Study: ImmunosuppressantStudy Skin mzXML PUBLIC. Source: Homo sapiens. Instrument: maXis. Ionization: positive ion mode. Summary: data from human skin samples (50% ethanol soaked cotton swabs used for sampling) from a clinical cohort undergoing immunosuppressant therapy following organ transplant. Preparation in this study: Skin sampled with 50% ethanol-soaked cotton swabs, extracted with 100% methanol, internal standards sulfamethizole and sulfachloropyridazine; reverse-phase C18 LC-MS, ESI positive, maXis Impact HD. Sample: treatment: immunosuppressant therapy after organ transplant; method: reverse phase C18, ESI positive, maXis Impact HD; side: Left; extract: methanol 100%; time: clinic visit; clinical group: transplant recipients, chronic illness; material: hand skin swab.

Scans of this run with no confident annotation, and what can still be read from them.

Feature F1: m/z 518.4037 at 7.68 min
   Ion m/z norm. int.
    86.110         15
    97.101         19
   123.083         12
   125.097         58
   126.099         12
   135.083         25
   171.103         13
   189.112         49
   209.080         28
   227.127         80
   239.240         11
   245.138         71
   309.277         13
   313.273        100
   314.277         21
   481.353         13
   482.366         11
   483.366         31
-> Mass differences fit H2O + NH3 to 483.366. Best ion formula, uncertain: C28H56NO7+.

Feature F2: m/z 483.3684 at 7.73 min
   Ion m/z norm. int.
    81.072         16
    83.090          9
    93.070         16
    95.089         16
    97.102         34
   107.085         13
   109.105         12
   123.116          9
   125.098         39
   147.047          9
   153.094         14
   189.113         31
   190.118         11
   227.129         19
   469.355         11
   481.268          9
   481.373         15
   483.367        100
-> Best ion formula, uncertain: C28H51O6+. Possibly formed in the source.

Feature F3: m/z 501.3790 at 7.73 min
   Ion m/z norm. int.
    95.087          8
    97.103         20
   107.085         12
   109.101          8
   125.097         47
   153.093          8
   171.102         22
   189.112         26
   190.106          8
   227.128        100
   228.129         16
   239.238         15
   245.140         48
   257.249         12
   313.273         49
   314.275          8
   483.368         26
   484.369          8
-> Mass differences fit H2O to 483.368. Best ion formula, uncertain: C28H53O7+.

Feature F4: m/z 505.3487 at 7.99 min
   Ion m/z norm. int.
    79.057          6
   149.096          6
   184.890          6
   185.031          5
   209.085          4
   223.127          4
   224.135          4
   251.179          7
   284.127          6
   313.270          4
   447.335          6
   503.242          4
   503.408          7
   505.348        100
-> Best ion formula, uncertain: C28H50NaO6+. This scan alone may not settle the call.

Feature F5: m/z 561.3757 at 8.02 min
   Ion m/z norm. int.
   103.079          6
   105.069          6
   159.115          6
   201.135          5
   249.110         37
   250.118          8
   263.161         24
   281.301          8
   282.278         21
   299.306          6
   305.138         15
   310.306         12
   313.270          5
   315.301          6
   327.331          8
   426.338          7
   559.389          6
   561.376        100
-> Best ion formula, uncertain: C31H54NaO7+. This scan alone may not settle the call.

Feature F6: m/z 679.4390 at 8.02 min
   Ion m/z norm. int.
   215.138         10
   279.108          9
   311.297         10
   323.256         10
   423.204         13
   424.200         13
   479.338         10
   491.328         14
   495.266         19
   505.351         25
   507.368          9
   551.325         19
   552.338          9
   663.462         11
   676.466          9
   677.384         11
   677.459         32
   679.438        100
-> The ion is C36H64NaO10+. Another ion of the same compound would help confirm this.

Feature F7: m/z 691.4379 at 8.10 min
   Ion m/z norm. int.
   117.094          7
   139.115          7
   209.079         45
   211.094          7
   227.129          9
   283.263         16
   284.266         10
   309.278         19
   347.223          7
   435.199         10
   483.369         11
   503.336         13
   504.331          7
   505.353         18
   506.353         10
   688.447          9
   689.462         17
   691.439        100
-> Best ion formula, uncertain: C37H64NaO10+.

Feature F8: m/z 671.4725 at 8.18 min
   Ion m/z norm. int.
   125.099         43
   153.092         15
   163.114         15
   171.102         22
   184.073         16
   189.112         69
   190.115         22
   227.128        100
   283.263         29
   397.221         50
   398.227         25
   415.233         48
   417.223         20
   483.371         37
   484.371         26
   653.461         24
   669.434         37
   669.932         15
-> Mass differences fit H2O to 653.461. Fragments: 397.221 C21H33O7+, 227.128 C12H19O4+, 189.112 C9H17O4+. Best ion formula, uncertain: C37H67O10+.
